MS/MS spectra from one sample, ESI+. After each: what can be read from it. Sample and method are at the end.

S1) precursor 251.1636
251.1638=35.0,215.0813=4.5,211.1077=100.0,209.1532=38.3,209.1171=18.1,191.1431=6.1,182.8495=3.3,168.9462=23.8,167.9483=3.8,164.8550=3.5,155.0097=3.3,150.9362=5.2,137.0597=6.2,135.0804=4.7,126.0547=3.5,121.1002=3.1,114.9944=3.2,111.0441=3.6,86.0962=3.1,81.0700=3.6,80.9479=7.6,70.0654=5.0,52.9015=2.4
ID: Tentative composition C15H23O3+. Much of the strong signal is not assigned to this ion. tR 343 s.

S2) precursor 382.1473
382.1476=17.8 [C16H25NNaO8+ precursor],337.1252=2.4,335.1467=26.8,214.0408=5.5,213.0371=100.0 [C7H10NaO6+],123.1170=5.9 [C9H15+]
ID: Tentative composition C16H25NNaO8+. (p = 0.64). tR 334 s.

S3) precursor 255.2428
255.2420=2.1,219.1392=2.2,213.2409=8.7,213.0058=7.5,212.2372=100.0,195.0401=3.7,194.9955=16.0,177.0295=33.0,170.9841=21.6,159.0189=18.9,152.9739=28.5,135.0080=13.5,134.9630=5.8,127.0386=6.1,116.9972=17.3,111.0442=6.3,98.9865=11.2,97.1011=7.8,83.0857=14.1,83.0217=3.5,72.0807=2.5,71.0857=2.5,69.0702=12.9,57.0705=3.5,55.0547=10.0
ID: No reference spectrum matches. Formula: undetermined. Precursor loses HNCO to 212.2372. Small ions: 97.1011 C7H13+, 83.0857 C6H11+, 69.0702 C5H9+, 55.0547 C4H7+. tR 357 s.

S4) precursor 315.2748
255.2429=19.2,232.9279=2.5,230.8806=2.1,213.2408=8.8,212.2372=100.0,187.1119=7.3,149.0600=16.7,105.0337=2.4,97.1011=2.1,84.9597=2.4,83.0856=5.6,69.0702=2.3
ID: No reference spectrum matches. Candidate ion formulas, none certain: C16H35N4O2+ 0.42. Small ions: 83.0856 C6H11+. tR 358 s.

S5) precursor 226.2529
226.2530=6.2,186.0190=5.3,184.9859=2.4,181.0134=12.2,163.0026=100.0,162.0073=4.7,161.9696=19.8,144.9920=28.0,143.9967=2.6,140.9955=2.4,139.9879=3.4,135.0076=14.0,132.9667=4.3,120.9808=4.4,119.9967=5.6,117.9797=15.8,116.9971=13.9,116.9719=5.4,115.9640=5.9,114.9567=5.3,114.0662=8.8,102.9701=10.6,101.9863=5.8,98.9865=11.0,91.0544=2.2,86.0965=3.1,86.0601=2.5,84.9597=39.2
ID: Tentative composition C15H32N+. Much of the strong signal is not assigned to this ion. tR 379 s.

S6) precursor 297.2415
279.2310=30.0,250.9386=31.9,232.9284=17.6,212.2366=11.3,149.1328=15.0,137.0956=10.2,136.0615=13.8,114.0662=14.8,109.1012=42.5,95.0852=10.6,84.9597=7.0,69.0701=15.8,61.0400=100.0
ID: C18H33O3+; most likely C18H32O3 as [M+H]+. No structure assigned. Much of the strong signal is not assigned to this ion. tR 368 s.

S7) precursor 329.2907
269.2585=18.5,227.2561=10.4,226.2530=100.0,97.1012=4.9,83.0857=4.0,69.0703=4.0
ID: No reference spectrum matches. Candidate ion formulas, none certain: C17H37N4O2+ 0.62. The first would be C17H36N4O2 as [M+H]+. If C17H37N4O2+: assigned ions: 269.2585 C16H33N2O+, 226.2530 C15H32N+, 97.1012 C7H13+, 69.0703 C5H9+. tR 379 s.

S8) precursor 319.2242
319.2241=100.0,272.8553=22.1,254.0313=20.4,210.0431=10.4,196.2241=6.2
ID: Tentative composition C18H32NaO3+. Another ion of the same compound would help confirm this. tR 368 s.

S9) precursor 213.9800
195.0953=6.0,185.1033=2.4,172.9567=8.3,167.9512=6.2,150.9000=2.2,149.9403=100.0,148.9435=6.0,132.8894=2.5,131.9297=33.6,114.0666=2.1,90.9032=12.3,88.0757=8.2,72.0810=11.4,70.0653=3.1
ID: Reads as inorganic or metal-containing ion. (p = 0.80). tR 409 s.

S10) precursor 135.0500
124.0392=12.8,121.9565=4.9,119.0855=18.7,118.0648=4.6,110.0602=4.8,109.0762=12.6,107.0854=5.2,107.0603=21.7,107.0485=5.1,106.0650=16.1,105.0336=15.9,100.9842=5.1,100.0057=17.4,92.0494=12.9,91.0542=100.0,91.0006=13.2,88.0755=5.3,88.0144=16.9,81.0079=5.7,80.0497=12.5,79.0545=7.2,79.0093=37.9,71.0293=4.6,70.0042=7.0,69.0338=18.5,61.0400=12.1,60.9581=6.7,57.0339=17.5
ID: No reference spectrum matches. Formula: undetermined. tR 345 s.

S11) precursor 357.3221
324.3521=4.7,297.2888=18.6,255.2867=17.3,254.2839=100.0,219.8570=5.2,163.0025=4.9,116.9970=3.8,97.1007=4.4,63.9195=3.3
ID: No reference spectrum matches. Candidate ion formulas, none certain: C19H41N4O2+ 0.24. tR 420 s.

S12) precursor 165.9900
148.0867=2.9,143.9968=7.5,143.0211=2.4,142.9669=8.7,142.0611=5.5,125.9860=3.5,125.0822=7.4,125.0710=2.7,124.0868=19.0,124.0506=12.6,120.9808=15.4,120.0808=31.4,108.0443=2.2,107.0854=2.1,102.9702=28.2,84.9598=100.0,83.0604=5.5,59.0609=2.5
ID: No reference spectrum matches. Formula: undetermined. tR 392 s.

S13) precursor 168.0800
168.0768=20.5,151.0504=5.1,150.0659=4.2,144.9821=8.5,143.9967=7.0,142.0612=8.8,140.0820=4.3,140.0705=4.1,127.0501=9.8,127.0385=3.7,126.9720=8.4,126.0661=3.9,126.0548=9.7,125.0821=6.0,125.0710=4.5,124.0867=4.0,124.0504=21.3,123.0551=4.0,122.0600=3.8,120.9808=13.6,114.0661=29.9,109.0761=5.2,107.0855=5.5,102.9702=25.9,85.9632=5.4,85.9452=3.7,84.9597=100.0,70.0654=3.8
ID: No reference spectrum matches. Formula: undetermined. Small ions: 107.0855 C8H11+. tR 413 s.

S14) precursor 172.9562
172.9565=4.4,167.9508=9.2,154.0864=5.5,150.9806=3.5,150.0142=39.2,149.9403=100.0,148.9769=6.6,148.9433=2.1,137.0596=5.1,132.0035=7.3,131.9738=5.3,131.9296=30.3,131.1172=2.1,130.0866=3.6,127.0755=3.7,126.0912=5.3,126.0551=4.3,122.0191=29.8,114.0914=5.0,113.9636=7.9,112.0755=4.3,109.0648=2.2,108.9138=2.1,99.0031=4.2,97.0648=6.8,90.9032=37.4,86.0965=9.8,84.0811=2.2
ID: Likely iron adduct ion: FeC4H6N2Cl+. (p = 0.91). tR 362 s.

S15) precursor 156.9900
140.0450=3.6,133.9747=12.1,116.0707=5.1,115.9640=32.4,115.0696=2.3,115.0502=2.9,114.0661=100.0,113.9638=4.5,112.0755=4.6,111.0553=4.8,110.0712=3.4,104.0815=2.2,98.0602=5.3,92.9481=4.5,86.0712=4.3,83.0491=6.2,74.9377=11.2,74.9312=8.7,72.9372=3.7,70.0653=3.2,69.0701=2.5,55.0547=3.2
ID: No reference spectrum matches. Formula: undetermined. tR 388 s.

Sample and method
Organism: Homo sapiens
Acquired on: Q Exactive
Study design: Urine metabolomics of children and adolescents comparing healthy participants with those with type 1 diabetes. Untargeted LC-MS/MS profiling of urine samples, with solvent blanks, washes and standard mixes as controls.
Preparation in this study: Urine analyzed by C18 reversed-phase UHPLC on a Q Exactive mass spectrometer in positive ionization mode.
Run details: clinical group: healthy; material: urine; method: C18 RP-UHPLC positive mode, Q Exactive
Project: SEED Grants - - Urine
